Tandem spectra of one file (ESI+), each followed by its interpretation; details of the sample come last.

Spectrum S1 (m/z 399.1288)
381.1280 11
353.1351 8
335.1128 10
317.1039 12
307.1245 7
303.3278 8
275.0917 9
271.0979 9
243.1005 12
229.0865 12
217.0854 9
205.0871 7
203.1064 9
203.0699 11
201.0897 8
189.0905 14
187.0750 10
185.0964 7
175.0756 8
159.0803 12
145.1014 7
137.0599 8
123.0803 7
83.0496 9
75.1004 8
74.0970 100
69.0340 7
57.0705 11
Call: Ion formula probably C18H23O10+. A better scan would help confirm this. Much of the strong signal is not assigned to this ion. Observed at 155 s.

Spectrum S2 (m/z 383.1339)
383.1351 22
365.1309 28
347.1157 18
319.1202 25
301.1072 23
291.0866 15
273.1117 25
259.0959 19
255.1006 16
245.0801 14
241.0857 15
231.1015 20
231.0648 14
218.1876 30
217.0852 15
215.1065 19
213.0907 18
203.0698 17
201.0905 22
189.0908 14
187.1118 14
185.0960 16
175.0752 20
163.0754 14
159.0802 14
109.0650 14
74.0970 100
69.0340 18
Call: Likely formula C18H22O9 ([M+H]+, ion C18H23O9+). Observed at 161 s.

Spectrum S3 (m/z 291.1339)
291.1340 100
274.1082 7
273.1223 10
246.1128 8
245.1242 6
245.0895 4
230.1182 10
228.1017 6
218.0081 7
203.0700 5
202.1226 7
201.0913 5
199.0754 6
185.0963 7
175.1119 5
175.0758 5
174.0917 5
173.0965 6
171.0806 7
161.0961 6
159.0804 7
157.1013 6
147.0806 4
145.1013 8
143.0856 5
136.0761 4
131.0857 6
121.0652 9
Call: Composition C15H19N2O4+; not identified further. Observed at 152 s.

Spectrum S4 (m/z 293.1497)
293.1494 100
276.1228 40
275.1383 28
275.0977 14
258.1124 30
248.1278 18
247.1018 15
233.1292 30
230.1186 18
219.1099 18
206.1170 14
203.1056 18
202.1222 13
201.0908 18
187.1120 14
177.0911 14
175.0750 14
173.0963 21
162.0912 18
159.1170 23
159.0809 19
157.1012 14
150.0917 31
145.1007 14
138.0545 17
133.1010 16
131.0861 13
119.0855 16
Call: Composition C15H21N2O4+; not identified further. Observed at 162 s.
Candidates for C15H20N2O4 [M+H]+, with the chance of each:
  0.11 Bripiodionen, CC(C)C1OC(=C2C(=O)C(CC(N)=O)N=C2O)C=CC1C
  0.11 Epiderstatin, CC1CC(C)C(O)=NC1=CC(=O)CC1CC(=O)N=C(O)C1
  0.78 not listed

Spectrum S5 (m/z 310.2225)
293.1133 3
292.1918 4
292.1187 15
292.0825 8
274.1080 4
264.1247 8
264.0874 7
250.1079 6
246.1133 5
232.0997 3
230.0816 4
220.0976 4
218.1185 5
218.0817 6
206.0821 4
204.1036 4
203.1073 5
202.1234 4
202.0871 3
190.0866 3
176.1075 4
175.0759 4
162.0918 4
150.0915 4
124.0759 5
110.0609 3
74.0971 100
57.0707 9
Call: Ion formula probably C14H32NO6+. Observed at 148 s.

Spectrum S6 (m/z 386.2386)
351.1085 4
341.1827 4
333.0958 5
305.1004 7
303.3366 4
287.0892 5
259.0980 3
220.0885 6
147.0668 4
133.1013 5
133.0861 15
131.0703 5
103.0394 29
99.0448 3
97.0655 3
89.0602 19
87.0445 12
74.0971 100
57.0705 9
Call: Ion formula probably C16H36NO9+. Observed at 157 s.

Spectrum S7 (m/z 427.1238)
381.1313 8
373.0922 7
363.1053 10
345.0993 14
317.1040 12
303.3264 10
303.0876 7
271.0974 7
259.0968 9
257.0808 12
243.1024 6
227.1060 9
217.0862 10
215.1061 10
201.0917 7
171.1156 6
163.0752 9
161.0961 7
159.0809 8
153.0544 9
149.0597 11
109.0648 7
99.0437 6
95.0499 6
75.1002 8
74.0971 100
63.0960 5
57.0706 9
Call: Small ions: 109.0648 C7H9O+, 95.0499 C6H7O+, 74.0971 C4H12N+. Observed at 157 s.

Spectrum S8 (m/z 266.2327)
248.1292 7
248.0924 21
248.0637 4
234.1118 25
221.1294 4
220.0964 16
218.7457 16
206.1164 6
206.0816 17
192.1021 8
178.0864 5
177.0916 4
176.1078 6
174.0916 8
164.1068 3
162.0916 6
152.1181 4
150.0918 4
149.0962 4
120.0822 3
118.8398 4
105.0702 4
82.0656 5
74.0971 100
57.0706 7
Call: Ion formula probably C13H32NO4+. This spectrum alone may not be enough to confirm it. Observed at 156 s.

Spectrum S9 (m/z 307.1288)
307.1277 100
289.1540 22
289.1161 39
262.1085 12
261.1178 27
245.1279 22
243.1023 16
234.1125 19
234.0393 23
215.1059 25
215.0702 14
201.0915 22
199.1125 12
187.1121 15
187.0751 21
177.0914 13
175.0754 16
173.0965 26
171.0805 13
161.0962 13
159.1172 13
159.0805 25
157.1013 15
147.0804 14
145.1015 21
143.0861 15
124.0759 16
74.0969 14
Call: Losses from the precursor: CH3NO to 262.1085. Small ions: 159.0805 C11H11O+, 157.1013 C12H13+, 145.1015 C11H13+, 143.0861 C11H11+, 124.0759 C7H10NO+. Observed at 163 s.

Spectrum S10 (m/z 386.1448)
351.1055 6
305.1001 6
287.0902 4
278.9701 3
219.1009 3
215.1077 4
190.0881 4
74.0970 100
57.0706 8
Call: Ion formula probably C17H24NO9+. Another ion of the same compound would help confirm this. Observed at 161 s.

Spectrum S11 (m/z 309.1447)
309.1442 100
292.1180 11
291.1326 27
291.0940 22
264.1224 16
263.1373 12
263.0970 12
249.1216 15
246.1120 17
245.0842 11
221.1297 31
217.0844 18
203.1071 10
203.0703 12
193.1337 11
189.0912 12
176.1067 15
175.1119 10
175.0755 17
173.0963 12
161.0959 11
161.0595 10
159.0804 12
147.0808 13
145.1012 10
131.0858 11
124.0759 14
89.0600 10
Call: Composition C15H21N2O5+; not identified further. A better scan would help confirm this. Observed at 151 s.

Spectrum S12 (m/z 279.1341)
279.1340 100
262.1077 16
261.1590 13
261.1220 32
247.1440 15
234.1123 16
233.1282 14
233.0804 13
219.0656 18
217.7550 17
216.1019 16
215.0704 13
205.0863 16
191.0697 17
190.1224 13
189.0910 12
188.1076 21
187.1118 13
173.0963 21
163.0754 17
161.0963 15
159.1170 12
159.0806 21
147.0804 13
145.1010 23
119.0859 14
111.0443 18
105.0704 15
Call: Ion formula probably C14H19N2O4+. A better scan would help confirm this. Observed at 153 s.
Candidates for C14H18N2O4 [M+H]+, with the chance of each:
  0.27 Moskene, Cc1c([N+](=O)[O-])cc2c(c1[N+](=O)[O-])C(C)(C)CC2(C)C
  0.73 not listed

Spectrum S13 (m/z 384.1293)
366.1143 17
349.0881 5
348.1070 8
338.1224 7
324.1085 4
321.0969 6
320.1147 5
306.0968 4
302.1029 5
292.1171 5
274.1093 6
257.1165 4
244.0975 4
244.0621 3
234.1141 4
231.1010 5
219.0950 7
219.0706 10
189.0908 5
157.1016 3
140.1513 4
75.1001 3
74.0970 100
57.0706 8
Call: Composition C17H22NO9+; not identified further. A better scan would help confirm this. Observed at 150 s.

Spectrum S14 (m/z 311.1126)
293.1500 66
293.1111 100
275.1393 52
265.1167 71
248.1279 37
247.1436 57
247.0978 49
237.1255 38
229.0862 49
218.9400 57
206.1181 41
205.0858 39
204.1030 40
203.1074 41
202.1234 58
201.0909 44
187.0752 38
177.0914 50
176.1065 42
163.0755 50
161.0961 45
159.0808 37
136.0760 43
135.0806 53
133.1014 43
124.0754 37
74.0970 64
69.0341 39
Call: Ion formula probably C15H19O7+. A better scan would help confirm this. Observed at 150 s.

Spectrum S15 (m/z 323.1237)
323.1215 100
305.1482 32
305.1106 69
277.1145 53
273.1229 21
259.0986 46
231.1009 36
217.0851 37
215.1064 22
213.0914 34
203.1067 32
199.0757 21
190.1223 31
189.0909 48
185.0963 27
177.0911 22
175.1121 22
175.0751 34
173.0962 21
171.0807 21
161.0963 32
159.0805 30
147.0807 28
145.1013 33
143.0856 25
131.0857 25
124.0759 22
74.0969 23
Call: Small ions: 161.0963 C11H13O+, 159.0805 C11H11O+, 145.1013 C11H13+, 143.0856 C11H11+, 131.0857 C10H11+. Observed at 162 s.

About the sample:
Source given for the study: environmental samples
Instrument: Q Exactive HF
Preparation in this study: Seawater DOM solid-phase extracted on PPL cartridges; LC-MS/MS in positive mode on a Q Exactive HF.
Sample: extract: PPL solid-phase extraction; setting: ocean cast 33; method: LC-MS/MS positive mode, Q Exactive HF; material: seawater dissolved organic matter
Dataset: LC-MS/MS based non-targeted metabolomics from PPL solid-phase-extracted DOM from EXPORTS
Tags: DOM, LC-MS/MS
Accession: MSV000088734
